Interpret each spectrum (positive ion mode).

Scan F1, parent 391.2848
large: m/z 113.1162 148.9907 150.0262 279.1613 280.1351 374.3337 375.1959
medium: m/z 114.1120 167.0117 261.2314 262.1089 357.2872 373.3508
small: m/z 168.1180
Ion formula C24H39O4+; adduct and structure open. A better scan would help confirm this. Much of the strong signal is not assigned to this ion. Elutes at 783 s.

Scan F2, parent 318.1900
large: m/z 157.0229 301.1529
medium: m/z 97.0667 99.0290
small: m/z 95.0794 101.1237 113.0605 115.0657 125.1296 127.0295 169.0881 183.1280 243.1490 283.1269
Ion formula C15H28NO6+; adduct and structure open. A better scan would help confirm this. Elutes at 796 s.

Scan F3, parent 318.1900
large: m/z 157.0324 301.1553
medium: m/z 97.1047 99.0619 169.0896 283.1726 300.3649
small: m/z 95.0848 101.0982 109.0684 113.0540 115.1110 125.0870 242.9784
Ion formula C15H28NO6+; adduct and structure open. A better scan would help confirm this. Much of the strong signal is not assigned to this ion. Elutes at 760 s.

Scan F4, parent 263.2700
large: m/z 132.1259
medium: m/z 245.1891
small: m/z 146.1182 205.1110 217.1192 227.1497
Tentative composition C14H35N2O2+. A better scan would help confirm this. Elutes at 786 s.

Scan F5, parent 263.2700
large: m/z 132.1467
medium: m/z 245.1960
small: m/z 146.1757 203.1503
Tentative composition C14H35N2O2+. A better scan would help confirm this. Much of the strong signal is not assigned to this ion. Elutes at 797 s.

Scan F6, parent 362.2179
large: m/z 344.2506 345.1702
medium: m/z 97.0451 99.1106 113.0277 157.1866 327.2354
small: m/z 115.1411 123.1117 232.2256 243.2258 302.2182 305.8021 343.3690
Ion formula C17H32NO7+; adduct and structure open. A better scan would help confirm this. Elutes at 761 s.

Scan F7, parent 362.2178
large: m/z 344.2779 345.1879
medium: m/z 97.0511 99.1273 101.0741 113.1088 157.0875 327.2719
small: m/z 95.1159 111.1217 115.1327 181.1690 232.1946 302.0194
Ion formula C17H32NO7+; adduct and structure open. A better scan would help confirm this. Elutes at 770 s.

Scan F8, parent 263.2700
large: m/z 132.1386 [C7H18NO+ loss of C7H17NO]
medium: m/z 104.9924
small: m/z 123.0806 137.0966 203.1065 217.1227 217.1588 245.1173 245.1540 245.2271
Tentative composition C14H35N2O2+. Elutes at 785 s.

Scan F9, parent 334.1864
large: m/z 97.0648 [C6H9O+] 99.0440 [C5H7O2+] 101.0597 [C5H9O2+] 113.0598 [C6H9O2+] 115.0753 [C6H11O2+] 131.0705 [C6H11O3+] 169.0865 [C9H13O3+ loss of C6H15NO4] 215.1286 [C11H19O4+ loss of C4H9NO3]
medium: m/z 101.0339 109.0657 [C7H9O+] 123.0806 [C8H11O+] 141.0923 171.0801 [C12H11O+ loss of C3H17NO6] 241.2707
Tentative composition C15H28NO7+. This spectrum alone may not be enough to confirm it. Elutes at 772 s.

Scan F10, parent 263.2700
large: m/z 132.1386 [C7H18NO+ loss of C7H17NO]
medium: m/z 104.9924
small: m/z 123.0807 146.1543 203.1072 217.1229 217.1587 245.1180 245.1541 245.1911 245.2264
Tentative composition C14H35N2O2+. Elutes at 777 s.

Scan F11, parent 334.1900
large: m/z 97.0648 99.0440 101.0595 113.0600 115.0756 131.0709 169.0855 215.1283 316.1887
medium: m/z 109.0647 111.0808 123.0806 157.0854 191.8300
Low-mass fragments fit 131.0709 C6H11O3+, 123.0806 C8H11O+, 115.0756 C6H11O2+, 113.0600 C6H9O2+, 111.0808 C7H11O+, 97.0648 C6H9O+. Elutes at 763 s.

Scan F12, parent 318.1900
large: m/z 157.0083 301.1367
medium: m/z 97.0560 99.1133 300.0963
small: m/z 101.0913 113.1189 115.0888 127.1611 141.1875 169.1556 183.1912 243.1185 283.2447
Ion formula C15H28NO6+; adduct and structure open. A better scan would help confirm this. Much of the strong signal is not assigned to this ion. Elutes at 788 s.

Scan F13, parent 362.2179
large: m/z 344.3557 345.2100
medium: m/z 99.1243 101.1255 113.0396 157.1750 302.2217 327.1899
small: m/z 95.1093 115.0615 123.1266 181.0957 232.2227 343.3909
Ion formula C17H32NO7+; adduct and structure open. A better scan would help confirm this. Elutes at 776 s.

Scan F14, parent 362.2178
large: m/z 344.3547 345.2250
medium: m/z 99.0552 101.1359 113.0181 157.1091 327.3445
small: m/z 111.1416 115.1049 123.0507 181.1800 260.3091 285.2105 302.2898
Ion formula C17H32NO7+; adduct and structure open. A better scan would help confirm this. Elutes at 785 s.

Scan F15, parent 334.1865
large: m/z 97.0647 [C6H9O+] 99.0439 [C5H7O2+] 101.0597 [C5H9O2+] 109.0650 [C7H9O+] 115.0750 [C6H11O2+] 131.0701 [C6H11O3+] 215.1284 [C11H19O4+ loss of C4H9NO3]
medium: m/z 111.0806 [C7H11O+] 113.0600 [C6H9O2+] 157.0860 [C8H13O3+ loss of C7H15NO4] 169.0864 [C9H13O3+ loss of C6H15NO4] 241.2721 316.1891 316.2337
Tentative composition C15H28NO7+. This spectrum alone may not be enough to confirm it. Elutes at 790 s.

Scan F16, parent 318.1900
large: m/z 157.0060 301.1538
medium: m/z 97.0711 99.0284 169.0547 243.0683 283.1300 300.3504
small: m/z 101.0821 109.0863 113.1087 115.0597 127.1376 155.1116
Ion formula C15H28NO6+; adduct and structure open. A better scan would help confirm this. Elutes at 769 s.

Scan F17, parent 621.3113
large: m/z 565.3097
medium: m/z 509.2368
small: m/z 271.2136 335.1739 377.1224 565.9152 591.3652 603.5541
Ion formula C33H51O7P2+; adduct and structure open. A better scan would help confirm this. Elutes at 782 s.

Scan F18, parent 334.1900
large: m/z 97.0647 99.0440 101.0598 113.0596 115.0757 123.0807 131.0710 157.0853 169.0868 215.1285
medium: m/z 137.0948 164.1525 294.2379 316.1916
Low-mass fragments fit 169.0868 C9H13O3+, 131.0710 C6H11O3+, 123.0807 C8H11O+, 115.0757 C6H11O2+, 101.0598 C5H9O2+. Elutes at 782 s.

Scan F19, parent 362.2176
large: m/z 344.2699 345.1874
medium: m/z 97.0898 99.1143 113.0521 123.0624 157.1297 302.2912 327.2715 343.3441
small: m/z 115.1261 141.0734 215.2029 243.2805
Ion formula C17H32NO7+; adduct and structure open. A better scan would help confirm this. Elutes at 794 s.

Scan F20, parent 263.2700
large: m/z 132.1385 [C7H18NO+ loss of C7H17NO]
medium: m/z 104.9923
small: m/z 109.1012 146.1540 217.1232 217.1593 245.1170 245.1534 245.2267
Tentative composition C14H35N2O2+. Elutes at 797 s.

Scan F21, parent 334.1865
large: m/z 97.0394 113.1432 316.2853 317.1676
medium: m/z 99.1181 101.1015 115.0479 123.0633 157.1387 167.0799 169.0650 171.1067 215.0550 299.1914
Low-mass fragments fit 97.0394 C4H5N2O+. Elutes at 791 s.

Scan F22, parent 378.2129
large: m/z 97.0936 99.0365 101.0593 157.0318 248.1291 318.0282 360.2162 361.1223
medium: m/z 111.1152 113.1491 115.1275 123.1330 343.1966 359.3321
Tentative composition C17H32NO8+. A better scan would help confirm this. Elutes at 790 s.

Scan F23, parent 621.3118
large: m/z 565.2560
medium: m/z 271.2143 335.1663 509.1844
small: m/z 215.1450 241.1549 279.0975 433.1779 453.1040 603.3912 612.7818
Ion formula C33H51O7P2+; adduct and structure open. A better scan would help confirm this. Elutes at 759 s.

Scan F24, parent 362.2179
large: m/z 97.0646 [C6H9O+] 99.0440 [C5H7O2+] 101.0596 [C5H9O2+] 113.0597 [C6H9O2+] 115.0756 [C6H11O2+] 132.1386 305.1315
medium: m/z 109.1020 [C8H13+] 123.0809 [C8H11O+] 131.0702 [C6H11O3+] 157.0858 [C8H13O3+] 243.1600 [C13H23O4+ loss of C4H9NO3] 249.0675 306.1343
Ion formula C17H32NO7+; adduct and structure open. A better scan would help confirm this. Elutes at 760 s.

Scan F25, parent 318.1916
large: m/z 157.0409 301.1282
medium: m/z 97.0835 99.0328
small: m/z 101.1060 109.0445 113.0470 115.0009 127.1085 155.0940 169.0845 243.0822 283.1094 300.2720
Ion formula C15H28NO6+; adduct and structure open. A better scan would help confirm this. Much of the strong signal is not assigned to this ion. Elutes at 777 s.

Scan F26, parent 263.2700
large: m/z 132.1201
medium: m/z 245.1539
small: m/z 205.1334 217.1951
Tentative composition C14H35N2O2+. A better scan would help confirm this. Much of the strong signal is not assigned to this ion. Elutes at 778 s.

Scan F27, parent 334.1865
large: m/z 97.0646 [C6H9O+] 99.0440 [C5H7O2+] 113.0598 [C6H9O2+] 115.0753 [C6H11O2+] 169.0858 [C9H13O3+ loss of C6H15NO4] 215.1282 [C11H19O4+ loss of C4H9NO3]
medium: m/z 99.0796 [C6H11O+] 101.0593 [C5H9O2+] 109.1015 [C8H13+] 111.0805 [C7H11O+] 123.0806 [C8H11O+] 131.0701 [C6H11O3+] 220.0589 316.1940
C15H28NO7+; most likely C15H24O7 as [M+NH4]+. No structure assigned. A better scan would help confirm this. Elutes at 755 s.

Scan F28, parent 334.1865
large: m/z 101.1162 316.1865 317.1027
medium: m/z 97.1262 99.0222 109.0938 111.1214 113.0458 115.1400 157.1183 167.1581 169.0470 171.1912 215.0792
Tentative composition C15H28NO7+. A better scan would help confirm this. Elutes at 756 s.

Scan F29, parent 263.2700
large: m/z 132.1386 [C7H18NO+ loss of C7H17NO]
medium: m/z 104.9924
small: m/z 123.0805 137.0961 146.1540 203.1068 217.1590 245.1178 245.1537 245.1902 245.2274
Tentative composition C14H35N2O2+. Elutes at 756 s.

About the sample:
Mass spectrometer: LTQ Velos ETD
Method: LC-MS/MS lipidomics positive mode
Run type: pooled QC
Title: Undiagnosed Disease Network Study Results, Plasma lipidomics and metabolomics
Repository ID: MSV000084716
